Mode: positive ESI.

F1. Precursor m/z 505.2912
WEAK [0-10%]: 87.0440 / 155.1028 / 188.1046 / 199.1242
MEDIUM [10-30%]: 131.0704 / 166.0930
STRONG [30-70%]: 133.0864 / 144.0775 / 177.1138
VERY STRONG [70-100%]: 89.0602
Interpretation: Low-mass fragments fit 89.0602 C4H9O2+, 87.0440 C4H7O2+. Often a marker: 89.0602 (polyethylene glycol unit); isomers are possible. tR 154 s.

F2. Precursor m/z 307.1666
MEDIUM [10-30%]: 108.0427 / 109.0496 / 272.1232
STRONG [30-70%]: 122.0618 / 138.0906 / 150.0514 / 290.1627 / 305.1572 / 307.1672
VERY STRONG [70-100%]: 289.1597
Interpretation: Tentative composition C16H23N2O4+. This spectrum alone may not be enough to confirm it. tR 155 s.

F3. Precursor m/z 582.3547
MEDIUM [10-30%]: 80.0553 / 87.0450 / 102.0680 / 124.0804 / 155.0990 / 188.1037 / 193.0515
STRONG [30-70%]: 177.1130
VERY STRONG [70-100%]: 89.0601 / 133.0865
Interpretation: Low-mass fragments fit 89.0601 C4H9O2+, 87.0450 C4H7O2+. Often a marker: 89.0601 (polyethylene glycol unit); isomers are possible. tR 157 s.

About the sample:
Source: Homo sapiens
Mass spectrometer: maXis
Study design: Fecal samples from American Gut participants were profiled by untargeted LC-MS/MS to demonstrate feature-based molecular networking. Participants are grouped by how many types of plants they eat per week, and other lifestyle factors are recorded.
Preparation in this study: Fecal extracts analysed by untargeted LC-MS/MS on a Bruker maXis qTOF mass spectrometer.
Material: feces
Method: maXis qTOF LC-MS/MS
Plant types per week: fewer than 5
Dataset: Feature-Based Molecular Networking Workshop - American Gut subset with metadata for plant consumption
Tags: AMG, workshop, feature-based molecular networking
